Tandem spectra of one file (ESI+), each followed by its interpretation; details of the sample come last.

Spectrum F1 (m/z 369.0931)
98.9855 = 7 | 105.0349 = 57 | 106.9936 = 9 | 124.9915 = 6 | 134.9848 = 43
138.0589 = 6 | 149.0594 = 83 [C9H9O2+] | 150.0650 = 8 | 152.9942 = 100 | 153.9998 = 6
154.9733 = 5 | 162.9776 = 9 | 171.0091 = 7 | 180.9888 = 51 | 181.9867 = 6
198.9878 = 6 | 199.0580 = 7 [C7H12NaO5+] | 205.1212 = 6 | 207.1356 = 5 | 215.0206 = 9
215.1076 = 6 | 217.0437 = 16 | 225.1601 = 5 | 246.9987 = 5 | 247.0833 = 7
249.0472 = 8 | 252.1104 = 6 | 259.0852 = 5 | 261.1137 = 6 | 268.0632 = 6
268.1035 = 7 | 268.2814 = 6 | 286.0662 = 6 | 325.1282 = 7 | 333.2094 = 5
367.1480 = 6
Tentative composition C18H18NaO7+. This scan alone may not settle the call. RT = 364 s

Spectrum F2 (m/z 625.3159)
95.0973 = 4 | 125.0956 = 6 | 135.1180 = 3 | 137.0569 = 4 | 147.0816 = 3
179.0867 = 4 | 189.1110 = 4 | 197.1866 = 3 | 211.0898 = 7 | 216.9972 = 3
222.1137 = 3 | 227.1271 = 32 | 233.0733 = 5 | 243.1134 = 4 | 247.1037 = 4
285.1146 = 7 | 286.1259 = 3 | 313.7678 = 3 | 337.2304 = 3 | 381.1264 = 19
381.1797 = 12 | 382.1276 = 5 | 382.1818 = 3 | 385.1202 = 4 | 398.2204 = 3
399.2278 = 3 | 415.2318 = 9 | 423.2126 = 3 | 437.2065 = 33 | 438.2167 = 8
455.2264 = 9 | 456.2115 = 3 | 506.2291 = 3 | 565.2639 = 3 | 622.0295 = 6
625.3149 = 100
Tentative composition C30H50NaO12+. This scan alone may not settle the call. RT = 371 s

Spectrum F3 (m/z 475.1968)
101.0191 = 7 | 105.0335 = 47 [C7H5O+] | 106.0427 = 13 | 131.0828 = 6 | 144.0849 = 8
149.0069 = 11 | 149.0594 = 100 [C9H9O2+] | 155.0010 = 6 | 163.0787 = 18 | 164.0791 = 8
169.0256 = 6 | 193.0789 = 9 | 195.0621 = 6 | 205.0185 = 6 | 215.0242 = 7
223.0956 = 8 [C12H15O4+] | 233.0759 = 16 | 238.0839 = 7 | 248.1812 = 8 | 261.1140 = 12
262.1476 = 7 | 265.1129 = 7 | 284.2926 = 5 | 305.1486 = 6 [C16H21N2O4+] | 345.6817 = 7
348.0949 = 5 | 355.1711 = 16 | 360.0937 = 7 | 361.1278 = 9 [C20H17N4O3+] | 387.2147 = 7
393.1937 = 5 | 415.1847 = 12 | 427.9979 = 7 | 429.3402 = 6 | 442.2457 = 6
472.2718 = 6
Tentative composition C26H27N4O5+. This scan alone may not settle the call. RT = 360 s

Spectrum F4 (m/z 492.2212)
105.0320 = 15 | 118.0934 = 3 | 123.1170 = 3 | 125.1030 = 4 | 126.1007 = 3
149.0240 = 18 | 149.0596 = 100 [C9H9O2+] | 150.0661 = 4 | 157.0832 = 4 | 161.0570 = 4
163.0720 = 8 | 164.0806 = 5 | 168.9977 = 3 | 193.0518 = 5 | 193.0840 = 9
213.0928 = 3 | 227.1768 = 3 | 233.0750 = 9 | 238.1694 = 3 | 243.1054 = 4
244.9829 = 5 | 247.1321 = 5 [C15H19O3+] | 249.1443 = 4 | 257.0821 = 4 | 259.1486 = 3
278.1823 = 3 | 279.2003 = 5 | 299.0930 = 3 | 305.0918 = 3 | 307.0871 = 3
318.1862 = 4 | 332.2360 = 4 | 355.1984 = 3 | 376.1711 = 3 | 400.1523 = 3
404.0651 = 3
Ion C25H34NO9+, likely [M+NH4]+ of C25H30O9; structure open. This scan alone may not settle the call. RT = 360 s

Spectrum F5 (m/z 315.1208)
77.0405 = 3 | 105.0334 = 100 [C7H5O+] | 105.0644 = 4 | 106.0370 = 9 | 107.0848 = 3
119.0833 = 2 | 149.0598 = 95 [C9H9O2+] | 150.0636 = 12
[M+H]+ of C18H18O5; a weak lead is Diethylene glycol dibenzoate, O=C(OCCOCCOC(=O)c1ccccc1)c1ccccc1 or something close to it. This scan alone may not settle the call. RT = 380 s.
Structure candidates for C18H18O5 [M+H]+, most likely first: Diethylene glycol dibenzoate, O=C(OCCOCCOC(=O)c1ccccc1)c1ccccc1 0.42; 2-[2-(2-benzoyloxyethoxy)ethyl]benzoic acid, O=C(OCCOCCc1ccccc1C(=O)O)c1ccccc1 0.05; other 0.53

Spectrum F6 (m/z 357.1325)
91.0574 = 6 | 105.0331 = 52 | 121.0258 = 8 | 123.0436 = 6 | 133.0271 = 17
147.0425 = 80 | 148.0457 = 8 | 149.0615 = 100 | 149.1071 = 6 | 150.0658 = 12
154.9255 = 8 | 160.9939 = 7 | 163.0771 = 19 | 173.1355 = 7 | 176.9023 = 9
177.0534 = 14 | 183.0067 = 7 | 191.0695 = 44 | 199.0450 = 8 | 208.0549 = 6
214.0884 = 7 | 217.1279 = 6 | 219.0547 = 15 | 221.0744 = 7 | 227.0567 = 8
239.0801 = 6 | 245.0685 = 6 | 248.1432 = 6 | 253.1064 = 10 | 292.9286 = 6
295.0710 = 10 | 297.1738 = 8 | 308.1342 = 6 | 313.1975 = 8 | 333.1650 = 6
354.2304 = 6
Ion C20H21O6+, likely [M+H]+ of C20H20O6; structure open. Much of the strong signal is not assigned to this ion. RT = 365 s

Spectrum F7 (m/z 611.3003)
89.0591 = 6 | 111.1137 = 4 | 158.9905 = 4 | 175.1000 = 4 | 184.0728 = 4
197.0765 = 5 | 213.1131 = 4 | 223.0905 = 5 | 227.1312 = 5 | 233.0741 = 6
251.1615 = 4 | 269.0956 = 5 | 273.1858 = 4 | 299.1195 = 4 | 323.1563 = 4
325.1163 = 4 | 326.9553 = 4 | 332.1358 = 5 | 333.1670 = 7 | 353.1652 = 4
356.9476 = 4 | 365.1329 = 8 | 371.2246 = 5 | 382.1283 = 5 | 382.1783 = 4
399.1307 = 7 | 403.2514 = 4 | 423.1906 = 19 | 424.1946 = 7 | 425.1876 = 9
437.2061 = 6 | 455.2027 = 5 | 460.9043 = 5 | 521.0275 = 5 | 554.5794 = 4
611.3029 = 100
Tentative composition C29H48NaO12+. This ion alone may not settle the call. RT = 360 s

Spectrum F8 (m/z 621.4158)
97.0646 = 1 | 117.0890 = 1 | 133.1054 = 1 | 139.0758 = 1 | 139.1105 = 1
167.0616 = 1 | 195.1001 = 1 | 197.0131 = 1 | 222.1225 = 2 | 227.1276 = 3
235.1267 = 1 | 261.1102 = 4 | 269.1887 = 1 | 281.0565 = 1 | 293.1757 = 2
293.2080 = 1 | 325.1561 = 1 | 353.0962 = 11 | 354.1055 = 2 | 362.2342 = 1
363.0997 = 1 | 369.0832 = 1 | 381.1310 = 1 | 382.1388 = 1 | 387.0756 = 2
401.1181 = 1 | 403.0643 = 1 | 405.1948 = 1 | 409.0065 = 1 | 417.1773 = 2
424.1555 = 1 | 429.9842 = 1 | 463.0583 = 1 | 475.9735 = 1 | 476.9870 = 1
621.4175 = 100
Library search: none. No formula scored well. By mass alone: 139.0758 C8H11O2+, 97.0646 C6H9O+. RT = 334 s

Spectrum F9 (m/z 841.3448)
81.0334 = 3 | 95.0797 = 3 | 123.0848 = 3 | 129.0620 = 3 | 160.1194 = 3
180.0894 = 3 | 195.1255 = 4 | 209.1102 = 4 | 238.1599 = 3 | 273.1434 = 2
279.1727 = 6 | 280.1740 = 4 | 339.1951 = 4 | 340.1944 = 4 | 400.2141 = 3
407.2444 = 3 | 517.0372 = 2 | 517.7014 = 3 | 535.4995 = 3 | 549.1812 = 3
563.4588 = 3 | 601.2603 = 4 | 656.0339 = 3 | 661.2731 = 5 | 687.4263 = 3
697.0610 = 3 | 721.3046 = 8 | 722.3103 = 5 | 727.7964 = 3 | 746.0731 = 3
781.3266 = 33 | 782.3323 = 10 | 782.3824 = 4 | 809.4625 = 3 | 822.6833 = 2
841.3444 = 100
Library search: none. No formula scored well. Mass differences fit C2H4O2 to 781.3266. By mass alone: 81.0334 C5H5O+. RT = 355 s

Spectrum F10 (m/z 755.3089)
97.0664 = 2 | 169.0972 = 2 | 173.1309 = 3 | 195.1109 = 3 | 239.1284 = 3
241.0740 = 2 | 246.8133 = 2 | 253.1584 = 9 [C18H21O+] | 261.1463 = 2 [C14H22NaO3+] | 261.1863 = 2
265.1387 = 2 | 269.1319 = 3 [C21H17+] | 270.1382 = 3 | 313.1806 = 7 | 314.1801 = 3
315.1851 = 2 | 325.2021 = 2 | 352.9263 = 2 | 395.1843 = 2 [C24H27O5+] | 444.9780 = 2
455.2148 = 2 | 515.2274 = 6 [C19H40NaO14+] | 529.2330 = 2 | 533.3151 = 3 | 575.2409 = 7
577.0911 = 2 | 581.1095 = 2 | 599.1009 = 2 | 605.6389 = 2 | 635.2636 = 25 [C30H44NaO13+]
636.2631 = 6 [C28H44O16+•] | 636.3185 = 2 | 695.2884 = 43 | 696.2941 = 15 | 697.2964 = 6
755.3112 = 100 [precursor]
Tentative composition C34H52NaO17+. RT = 345 s

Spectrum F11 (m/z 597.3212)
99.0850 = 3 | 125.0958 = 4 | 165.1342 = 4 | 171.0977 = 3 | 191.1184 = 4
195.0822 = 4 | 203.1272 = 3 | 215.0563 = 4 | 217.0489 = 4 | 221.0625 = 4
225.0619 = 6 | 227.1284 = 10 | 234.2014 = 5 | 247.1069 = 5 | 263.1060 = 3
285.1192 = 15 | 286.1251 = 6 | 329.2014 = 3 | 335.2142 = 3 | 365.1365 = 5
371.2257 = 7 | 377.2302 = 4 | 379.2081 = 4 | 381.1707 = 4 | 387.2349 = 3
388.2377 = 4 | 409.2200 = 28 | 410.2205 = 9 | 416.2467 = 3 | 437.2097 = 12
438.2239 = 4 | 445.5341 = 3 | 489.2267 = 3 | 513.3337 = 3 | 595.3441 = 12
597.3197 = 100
Ion formula C29H50NaO11+; adduct and structure open. This scan alone may not settle the call. RT = 363 s

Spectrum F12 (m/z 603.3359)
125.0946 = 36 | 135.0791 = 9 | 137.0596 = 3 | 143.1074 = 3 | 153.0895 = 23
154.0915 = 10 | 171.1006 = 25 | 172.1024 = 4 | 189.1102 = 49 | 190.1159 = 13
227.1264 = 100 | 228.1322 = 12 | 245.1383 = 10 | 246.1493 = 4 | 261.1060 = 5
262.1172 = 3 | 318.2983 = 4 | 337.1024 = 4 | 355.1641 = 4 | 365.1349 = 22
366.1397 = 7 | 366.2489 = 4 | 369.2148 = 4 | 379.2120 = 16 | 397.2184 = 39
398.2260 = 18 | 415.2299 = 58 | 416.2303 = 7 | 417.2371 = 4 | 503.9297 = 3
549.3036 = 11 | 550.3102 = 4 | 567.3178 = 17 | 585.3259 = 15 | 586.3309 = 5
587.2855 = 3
Tentative composition C30H51O12+. This scan alone may not settle the call. RT = 370 s

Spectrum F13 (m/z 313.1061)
78.0291 = 3 | 81.0706 = 3 | 91.0533 = 3 | 95.0848 = 3 | 97.0617 = 3
105.0335 = 100 [C7H5O+] | 105.0860 = 4 | 106.0390 = 6 | 107.0858 = 3 | 109.0960 = 3
137.0952 = 3 | 139.1154 = 3 | 149.0593 = 76 [C9H9O2+] | 149.1187 = 3 | 150.0628 = 11
158.0672 = 3 | 165.0138 = 3 | 178.1307 = 3 | 179.0410 = 3 | 181.0334 = 3
183.0371 = 3 | 188.1068 = 3 | 190.9534 = 3 | 193.0247 = 3 | 194.8763 = 3
209.0712 = 3 | 215.0220 = 5 | 215.0536 = 4 | 217.0751 = 3 | 226.9908 = 3
230.1429 = 4 | 231.2154 = 3 | 245.1011 = 3 | 251.1139 = 3 | 265.1274 = 3
269.0666 = 3
Tentative composition C18H17O5+. This spectrum alone may not be enough to confirm it. RT = 364 s

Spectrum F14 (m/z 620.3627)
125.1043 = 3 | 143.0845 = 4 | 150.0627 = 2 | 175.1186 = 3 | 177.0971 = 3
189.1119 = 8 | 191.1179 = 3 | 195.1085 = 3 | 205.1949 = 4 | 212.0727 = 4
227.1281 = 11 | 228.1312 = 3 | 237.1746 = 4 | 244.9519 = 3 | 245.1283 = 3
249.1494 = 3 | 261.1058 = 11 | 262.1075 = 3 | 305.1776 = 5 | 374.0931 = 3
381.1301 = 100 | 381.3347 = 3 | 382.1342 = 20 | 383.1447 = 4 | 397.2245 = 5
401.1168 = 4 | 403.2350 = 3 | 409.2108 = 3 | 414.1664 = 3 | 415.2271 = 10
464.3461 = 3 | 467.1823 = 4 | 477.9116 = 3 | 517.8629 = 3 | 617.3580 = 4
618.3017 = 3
Tentative composition C30H54NO12+. This scan alone may not settle the call. RT = 373 s

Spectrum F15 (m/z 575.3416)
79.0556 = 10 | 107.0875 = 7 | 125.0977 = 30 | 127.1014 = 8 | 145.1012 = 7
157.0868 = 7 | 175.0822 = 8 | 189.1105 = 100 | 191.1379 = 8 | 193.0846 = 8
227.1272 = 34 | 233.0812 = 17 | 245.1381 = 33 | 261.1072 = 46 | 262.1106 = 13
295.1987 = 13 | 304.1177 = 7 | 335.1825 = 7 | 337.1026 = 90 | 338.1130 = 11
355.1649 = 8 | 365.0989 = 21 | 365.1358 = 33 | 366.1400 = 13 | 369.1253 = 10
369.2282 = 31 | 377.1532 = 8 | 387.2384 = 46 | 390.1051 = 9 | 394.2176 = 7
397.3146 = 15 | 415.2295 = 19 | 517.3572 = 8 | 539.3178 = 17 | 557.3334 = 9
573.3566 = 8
Tentative composition C29H51O11+. RT = 362 s

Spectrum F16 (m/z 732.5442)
115.0756 = 8 [C6H11O2+] | 117.0910 = 19 [C6H13O2+] | 142.0688 = 6 | 145.0278 = 34 [C9H5O2+] | 175.0769 = 6
175.1305 = 27 | 177.0535 = 100 [C10H9O3+] | 177.1036 = 9 | 179.0728 = 10 | 187.0718 = 6
204.1052 = 7 | 233.1760 = 22 [C15H23NO+•] | 292.8818 = 6 | 300.1743 = 6 [C22H22N+] | 312.0951 = 8
318.3006 = 21 [C18H40NO3+] | 319.3032 = 6 | 327.1641 = 6 [C13H27O9+] | 347.1671 = 6 | 351.2554 = 6
359.1742 = 6 | 373.1851 = 6 [C18H29O8+] | 375.2156 = 6 [C22H31O5+] | 379.1174 = 9 | 381.1259 = 9
385.2511 = 7 [C28H33O+] | 395.1575 = 6 | 455.1567 = 8 | 567.5596 = 9 | 581.3652 = 6
599.8552 = 6 | 605.6823 = 6 | 617.1218 = 6 | 700.3055 = 6 | 700.9735 = 6
732.5546 = 15
Tentative composition C36H78NO13+. RT = 370 s

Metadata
MS platform: maXis
Study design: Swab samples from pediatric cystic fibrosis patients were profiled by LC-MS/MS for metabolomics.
This injection: run type: blank; method: maXis LC-MS/MS
Data set: Pediatric CF samples
MassIVE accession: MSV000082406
